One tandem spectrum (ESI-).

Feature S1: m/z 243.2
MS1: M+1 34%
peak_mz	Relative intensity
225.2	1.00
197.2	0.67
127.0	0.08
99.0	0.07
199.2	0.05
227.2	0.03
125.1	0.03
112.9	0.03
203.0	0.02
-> Best ion formula, uncertain: C14H27O3-. Eluted at 4687 s. CE 35.

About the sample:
Listed for the study as a whole: food metagenome, blank sample
MS platform: LTQ-FT (Thermo Fisher Scientific)
Sample: organism: food metagenome; food: Pork sausage Vienna
Dataset: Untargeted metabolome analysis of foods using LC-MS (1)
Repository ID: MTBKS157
